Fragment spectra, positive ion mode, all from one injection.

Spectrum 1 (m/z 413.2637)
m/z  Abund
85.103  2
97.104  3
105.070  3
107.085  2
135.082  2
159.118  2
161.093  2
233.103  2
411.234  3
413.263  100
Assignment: Likely 12-Ketolithocholic acid, CC(CCC(=O)O)C1CCC2C3CCC4CC(O)CCC4(C)C3CC(=O)C12C or a close isomer (C24H38O4, [M+Na]+). Class: Steroids and steroid derivatives. Another ion of the same compound would help confirm this. Retention 5.6 min.
Peak formulas, by exact mass: 413.263 = C24H38NaO4+ precursor; 161.093 = C9H14NaO+; 159.118 = C12H15+; 135.082 = C9H11O+; 85.103 = C6H13+

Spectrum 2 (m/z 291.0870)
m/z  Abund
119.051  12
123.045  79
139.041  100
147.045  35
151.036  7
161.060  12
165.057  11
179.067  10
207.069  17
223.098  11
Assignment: Likely epicatechin, Oc1cc(O)c2c(c1)OC(c1ccc(O)c(O)c1)C(O)C2 (C15H14O6, [M+H]+). Class: Flavonoids. Retention 1.8 min.
Peak formulas, by exact mass: 165.057 = C9H9O3+; 161.060 = C10H9O2+; 147.045 = C9H7O2+; 139.041 = C7H7O3+; 123.045 = C7H7O2+; 119.051 = C8H7O+
Possible structures for C15H14O6 [M+H]+ (probability): epicatechin, Oc1cc(O)c2c(c1)OC(c1ccc(O)c(O)c1)C(O)C2: 0.83; other: 0.17

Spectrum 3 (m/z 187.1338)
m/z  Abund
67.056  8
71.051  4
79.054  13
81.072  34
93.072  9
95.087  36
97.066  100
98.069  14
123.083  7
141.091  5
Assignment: Best ion formula, uncertain: C10H19O3+. Another ion of the same compound would help confirm this. Retention 3.2 min.
Peak formulas, by exact mass: 141.091 = C8H13O2+; 123.083 = C8H11O+; 97.066 = C6H9O+; 95.087 = C7H11+; 93.072 = C7H9+; 81.072 = C6H9+; 79.054 = C6H7+; 71.051 = C4H7O+; 67.056 = C5H7+

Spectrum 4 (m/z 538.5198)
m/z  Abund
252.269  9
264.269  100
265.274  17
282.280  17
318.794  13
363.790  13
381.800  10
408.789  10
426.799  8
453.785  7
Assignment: Ion C34H68NO3+, likely [M+H]+ of C34H67NO3; structure open. This scan alone may not settle the call. Retention 10.8 min.
Peak formulas, by exact mass: 282.280 = C18H36NO+; 264.269 = C18H34N+; 252.269 = C17H34N+

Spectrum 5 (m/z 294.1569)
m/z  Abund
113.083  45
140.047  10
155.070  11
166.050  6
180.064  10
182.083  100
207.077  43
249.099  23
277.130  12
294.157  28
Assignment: Best ion formula, uncertain: C13H20N5O3+. Retention 1.0 min.
Peak formulas, by exact mass: 294.157 = C13H20N5O3+ precursor; 277.130 = C13H17N4O3+; 249.099 = C11H13N4O3+; 207.077 = C10H11N2O3+; 182.083 = C9H12NO3+; 166.050 = C8H8NO3+; 155.070 = C8H11O3+; 140.047 = C5H6N3O2+; 113.083 = C4H9N4+

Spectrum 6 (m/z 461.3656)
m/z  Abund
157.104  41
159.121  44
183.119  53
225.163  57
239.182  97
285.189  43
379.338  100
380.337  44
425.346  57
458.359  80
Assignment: Best ion formula, uncertain: C29H49O4+. This scan alone may not settle the call. Retention 7.9 min.
Peak formulas, by exact mass: 425.346 = C29H45O2+; 379.338 = C28H43+; 239.182 = C18H23+; 225.163 = C17H21+; 183.119 = C14H15+

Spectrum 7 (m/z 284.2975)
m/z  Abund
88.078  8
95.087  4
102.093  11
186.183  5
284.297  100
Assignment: Ion C18H38NO+, likely [M+H]+ of C18H37NO; structure open. Retention 8.4 min.
Peak formulas, by exact mass: 284.297 = C18H38NO+ precursor; 102.093 = C5H12NO+; 95.087 = C7H11+
Possible structures for C18H37NO [M+H]+ (probability): N-heptylundecanamide, CCCCCCCCCCC(=O)NCCCCCCC: 0.08; Dodecanamide, N-hexyl-, CCCCCCCCCCCC(=O)NCCCCCC: 0.03; other: 0.89

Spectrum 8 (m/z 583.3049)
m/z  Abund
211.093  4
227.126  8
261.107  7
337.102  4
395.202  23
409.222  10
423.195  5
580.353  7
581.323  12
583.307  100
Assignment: Best ion formula, uncertain: C28H48NaO11+. This scan alone may not settle the call. Retention 5.5 min.
Peak formulas, by exact mass: 583.307 = C28H48NaO11+ precursor; 395.202 = C19H32NaO7+; 211.093 = C9H16NaO4+

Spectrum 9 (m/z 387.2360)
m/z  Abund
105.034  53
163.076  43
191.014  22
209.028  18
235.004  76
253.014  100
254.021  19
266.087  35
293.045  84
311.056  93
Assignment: Reads as calcium adduct ion (CaC18H39N2O2S+). Retention 4.6 min.

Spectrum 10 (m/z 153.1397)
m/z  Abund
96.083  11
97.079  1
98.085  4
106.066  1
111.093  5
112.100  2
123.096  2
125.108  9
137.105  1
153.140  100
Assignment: Best ion formula, uncertain: C9H17N2+. This scan alone may not settle the call. Retention 12.1 min.
Peak formulas, by exact mass: 153.140 = C9H17N2+ precursor; 125.108 = C7H13N2+; 111.093 = C6H11N2+; 96.083 = C6H10N+

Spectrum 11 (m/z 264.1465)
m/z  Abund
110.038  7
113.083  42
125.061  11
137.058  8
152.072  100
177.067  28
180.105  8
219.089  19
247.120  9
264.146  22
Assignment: Ion C12H18N5O2+, likely [M+H]+ of C12H17N5O2; structure open. Retention 0.9 min.
Peak formulas, by exact mass: 264.146 = C12H18N5O2+ precursor; 247.120 = C12H15N4O2+; 219.089 = C10H11N4O2+; 177.067 = C9H9N2O2+; 152.072 = C8H10NO2+; 125.061 = C7H9O2+; 113.083 = C4H9N4+
Possible structures for C12H17N5O2 [M+H]+ (probability): COc1cc(C2N=C(N)NC(N(C)C)=N2)ccc1O (in silico): 0.12; other: 0.88

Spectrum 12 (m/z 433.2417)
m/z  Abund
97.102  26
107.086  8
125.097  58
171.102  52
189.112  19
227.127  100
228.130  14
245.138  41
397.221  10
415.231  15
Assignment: Best ion formula, uncertain: C21H37O9+. Retention 4.8 min.
Peak formulas, by exact mass: 415.231 = C21H35O8+; 397.221 = C21H33O7+; 245.138 = C12H21O5+; 227.127 = C12H19O4+; 189.112 = C9H17O4+; 171.102 = C9H15O3+; 125.097 = C8H13O+; 107.086 = C8H11+; 97.102 = C7H13+

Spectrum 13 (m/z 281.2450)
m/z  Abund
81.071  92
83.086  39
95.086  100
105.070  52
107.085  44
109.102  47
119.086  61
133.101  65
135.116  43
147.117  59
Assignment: A weak lead: FA 18:1;O, C18H34O3, [M+H-H2O]+. Retention 6.6 min.
Peak formulas, by exact mass: 147.117 = C11H15+; 135.116 = C10H15+; 133.101 = C10H13+; 119.086 = C9H11+; 109.102 = C8H13+; 107.085 = C8H11+; 105.070 = C8H9+; 95.086 = C7H11+; 83.086 = C6H11+; 81.071 = C6H9+

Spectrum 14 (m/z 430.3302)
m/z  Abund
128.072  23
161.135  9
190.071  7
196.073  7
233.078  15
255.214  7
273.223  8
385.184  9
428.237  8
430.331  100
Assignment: Composition C27H44NO3+; not identified further. This scan alone may not settle the call. Retention 4.1 min.

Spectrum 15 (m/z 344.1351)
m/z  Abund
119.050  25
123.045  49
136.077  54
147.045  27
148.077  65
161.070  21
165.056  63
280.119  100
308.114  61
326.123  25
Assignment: Likely N-Fructosyl tyrosine, O=C(O)C(Cc1ccc(O)cc1)NCC1(O)OC(CO)C(O)C1O or a close isomer (C15H21NO8, [M+H]+). Class: Carboxylic acids and derivatives. Retention 0.3 min.
Peak formulas, by exact mass: 326.123 = C15H20NO7+; 308.114 = C15H18NO6+; 280.119 = C14H18NO5+; 165.056 = C9H9O3+; 148.077 = C9H10NO+; 147.045 = C9H7O2+; 136.077 = C8H10NO+; 123.045 = C7H7O2+; 119.050 = C8H7O+
Possible structures for C15H21NO8 [M+H]+ (probability): N-(1-deoxy-fructopyranos-1-yl)-tyrosine betaine, O=C(O)C(Cc1ccc(O)cc1)NCC1(O)OCC(O)C(O)C1O: 0.16; N-Fructosyl tyrosine, O=C(O)C(Cc1ccc(O)cc1)NCC1(O)OC(CO)C(O)C1O: 0.16; O=C(O)C(Cc1ccc(O)cc1)NCC(=O)C(O)C(O)C(O)CO: 0.04; other: 0.64

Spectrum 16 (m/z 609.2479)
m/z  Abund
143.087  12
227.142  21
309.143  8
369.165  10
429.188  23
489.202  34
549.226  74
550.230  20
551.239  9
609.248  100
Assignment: Ion C28H42NaO13+, likely [M+Na]+ of C28H42O13; structure open. Retention 5.2 min.

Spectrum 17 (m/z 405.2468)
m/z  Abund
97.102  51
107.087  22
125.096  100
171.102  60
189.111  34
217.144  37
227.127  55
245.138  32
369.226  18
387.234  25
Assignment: Best ion formula, uncertain: C20H37O8+. Retention 4.7 min.
Peak formulas, by exact mass: 369.226 = C20H33O6+; 245.138 = C12H21O5+; 227.127 = C12H19O4+; 217.144 = C11H21O4+; 189.111 = C9H17O4+; 171.102 = C9H15O3+; 125.096 = C8H13O+; 107.087 = C8H11+; 97.102 = C7H13+

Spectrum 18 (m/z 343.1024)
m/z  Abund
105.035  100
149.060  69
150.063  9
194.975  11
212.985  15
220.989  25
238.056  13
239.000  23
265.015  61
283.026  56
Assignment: Ion C15H19O9+, likely [M+H]+ of C15H18O9; structure open. Much of the strong signal is not assigned to this ion. Retention 3.8 min.

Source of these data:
Organism or sample type: Homo sapiens
Mass spectrometer: maXis
Method: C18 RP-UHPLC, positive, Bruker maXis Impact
Treatment: before probiotic supplement
Material: rectal swab
Clinical group: pregnant
Study: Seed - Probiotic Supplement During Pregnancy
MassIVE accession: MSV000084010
